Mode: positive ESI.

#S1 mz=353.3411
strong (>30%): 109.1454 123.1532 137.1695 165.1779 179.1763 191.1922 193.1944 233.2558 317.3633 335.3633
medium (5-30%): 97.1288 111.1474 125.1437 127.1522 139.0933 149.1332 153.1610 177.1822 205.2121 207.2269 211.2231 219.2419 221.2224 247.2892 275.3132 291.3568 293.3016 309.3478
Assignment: Ion formula C23H45O2+; adduct and structure open. This scan alone may not settle the call. Much of the strong signal is not assigned to this ion. Retention time: 24.7 min.

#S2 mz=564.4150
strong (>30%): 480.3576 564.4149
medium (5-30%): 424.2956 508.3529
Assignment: Ion formula probably C35H54N3O3+. Retention time: 24.8 min.
Annotated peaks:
- 424.2956: C26H38N3O2+
- 480.3576: C30H46N3O2+ (loss of C5H8O)
- 508.3529: C31H46N3O3+ (loss of C4H8)
- 564.4149: C35H54N3O3+ precursor

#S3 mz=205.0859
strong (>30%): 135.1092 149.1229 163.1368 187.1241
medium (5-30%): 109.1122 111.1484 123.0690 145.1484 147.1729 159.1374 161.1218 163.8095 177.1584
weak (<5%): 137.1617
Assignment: Ion formula C12H13O3+; adduct and structure open. This scan alone may not settle the call. Much of the strong signal is not assigned to this ion. Retention time: 25.0 min.

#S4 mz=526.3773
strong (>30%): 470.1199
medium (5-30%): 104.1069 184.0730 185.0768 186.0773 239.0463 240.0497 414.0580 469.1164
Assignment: Ion formula probably C26H55NO7P+. What was isolated is the M+2 isotope of that ion. Retention time: 25.0 min.

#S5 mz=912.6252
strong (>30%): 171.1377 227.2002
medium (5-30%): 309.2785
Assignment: Ion formula probably C46H90NO16+. Retention time: 25.1 min.
Annotated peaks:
- 171.1377: C10H19O2+
- 227.2002: C14H27O2+
- 309.2785: C20H37O2+

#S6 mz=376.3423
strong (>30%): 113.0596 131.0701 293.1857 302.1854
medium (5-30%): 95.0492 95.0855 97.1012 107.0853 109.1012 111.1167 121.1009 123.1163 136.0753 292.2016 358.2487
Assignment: Ion formula probably C21H46NO4+. Retention time: 25.1 min.
Annotated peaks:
- 95.0492: C6H7O+
- 95.0855: C7H11+
- 97.1012: C7H13+
- 107.0853: C8H11+
- 109.1012: C8H13+
- 111.1167: C8H15+
- 113.0596: C6H9O2+
- 121.1009: C9H13+
- 123.1163: C9H15+
- 131.0701: C6H11O3+
Ranked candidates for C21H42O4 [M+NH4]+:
- 2-methyl-6-[(2R)-pentadecan-2-yl]oxyoxane-3,5-diol, CCCCCCCCCCCCCC(C)OC1OC(C)C(O)CC1O: 0.32
- none of these: 0.68

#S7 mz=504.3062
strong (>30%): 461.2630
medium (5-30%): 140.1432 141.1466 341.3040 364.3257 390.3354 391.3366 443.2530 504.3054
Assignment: Likely the lipid LPE 18:0 (C23H48NO7P, [M+Na]+). Retention time: 25.5 min.
Annotated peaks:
- 140.1432: C9H18N+
- 341.3040: C21H41O3+
- 443.2530: C21H41NaO6P+ (loss of C2H7NO)
- 461.2630: C21H43NaO7P+ (loss of C2H5N)
- 504.3054: C23H48NNaO7P+ precursor

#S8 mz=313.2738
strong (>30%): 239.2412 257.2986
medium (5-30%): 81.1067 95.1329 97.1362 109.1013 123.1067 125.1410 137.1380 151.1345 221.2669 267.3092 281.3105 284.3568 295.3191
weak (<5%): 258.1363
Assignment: Ion formula C19H37O3+; adduct and structure open. This scan alone may not settle the call. Much of the strong signal is not assigned to this ion. Retention time: 26.0 min.

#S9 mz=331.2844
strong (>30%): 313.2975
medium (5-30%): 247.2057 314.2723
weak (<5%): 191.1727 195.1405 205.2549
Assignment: Ion formula probably C19H39O4+. This scan alone may not settle the call. Much of the strong signal is not assigned to this ion. Retention time: 26.1 min.

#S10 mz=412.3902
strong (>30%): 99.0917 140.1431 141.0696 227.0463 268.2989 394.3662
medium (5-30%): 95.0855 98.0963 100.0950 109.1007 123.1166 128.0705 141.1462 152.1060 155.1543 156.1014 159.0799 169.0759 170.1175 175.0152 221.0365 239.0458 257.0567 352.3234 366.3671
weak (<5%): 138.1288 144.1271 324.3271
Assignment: By mass alone: 155.1543 C9H19N2+, 141.0696 C11H9+, 140.1431 C9H18N+, 123.1166 C9H15+, 109.1007 C8H13+, 99.0917 C5H11N2+, 98.0963 C6H12N+, 95.0855 C7H11+. Retention time: 26.1 min.

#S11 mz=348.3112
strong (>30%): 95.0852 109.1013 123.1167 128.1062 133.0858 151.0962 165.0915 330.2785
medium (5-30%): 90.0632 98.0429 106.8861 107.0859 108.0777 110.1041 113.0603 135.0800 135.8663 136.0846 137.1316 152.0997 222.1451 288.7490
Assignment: Ion formula probably C19H42NO4+. This ion alone may not settle the call. Retention time: 26.1 min.
Annotated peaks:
- 95.0852: C7H11+
- 107.0859: C8H11+
- 109.1013: C8H13+
- 113.0603: C6H9O2+
- 123.1167: C9H15+
- 135.0800: C9H11O+
- 137.1316: C10H17+
- 151.0962: C6H15O4+

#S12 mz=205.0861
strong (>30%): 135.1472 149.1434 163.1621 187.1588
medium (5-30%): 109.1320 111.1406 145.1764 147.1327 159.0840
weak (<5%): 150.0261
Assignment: Ion formula C12H13O3+; adduct and structure open. This scan alone may not settle the call. Much of the strong signal is not assigned to this ion. Retention time: 26.2 min.

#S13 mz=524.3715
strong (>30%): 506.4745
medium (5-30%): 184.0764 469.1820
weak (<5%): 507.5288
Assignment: Ion formula probably C26H55NO7P+. This scan alone may not settle the call. Much of the strong signal is not assigned to this ion. Retention time: 26.3 min.

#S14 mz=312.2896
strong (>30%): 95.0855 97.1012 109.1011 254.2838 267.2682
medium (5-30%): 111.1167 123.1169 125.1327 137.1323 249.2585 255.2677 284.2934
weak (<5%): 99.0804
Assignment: Ion C19H38NO2+, likely [M+H]+ of C19H37NO2; structure open. Retention time: 26.4 min.
Annotated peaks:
- 95.0855: C7H11+
- 97.1012: C7H13+
- 99.0804: C6H11O+
- 109.1011: C8H13+
- 111.1167: C8H15+
- 123.1169: C9H15+
- 125.1327: C9H17+
- 137.1323: C10H17+
- 249.2585: C18H33+ (loss of CH5NO2)
- 254.2838: C17H36N+ (loss of C2H2O2)
- 255.2677: C17H35O+ (loss of C2H3NO)
- 267.2682: C18H35O+ (loss of CH3NO)
- 284.2934: C18H38NO+ (loss of CO)
Ranked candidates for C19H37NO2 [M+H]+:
- CCCCCCCCCCCCCCCC(=O)CCNC=O (in silico): 0.15
- N-formyloctadecanamide, CCCCCCCCCCCCCCCCCC(=O)NC=O: 0.03
- none of these: 0.82

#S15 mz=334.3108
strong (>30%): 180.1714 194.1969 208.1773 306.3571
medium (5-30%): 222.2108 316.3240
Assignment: Ion formula C22H40NO+; adduct and structure open. This scan alone may not settle the call. Much of the strong signal is not assigned to this ion. Retention time: 26.4 min.

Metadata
Source: Homo sapiens
Instrument: LTQ Orbitrap Velos
Material: primary lung fibroblasts
Method: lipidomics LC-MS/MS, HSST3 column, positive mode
Treatment: mock infection (control)
Time: 36 h
Dataset: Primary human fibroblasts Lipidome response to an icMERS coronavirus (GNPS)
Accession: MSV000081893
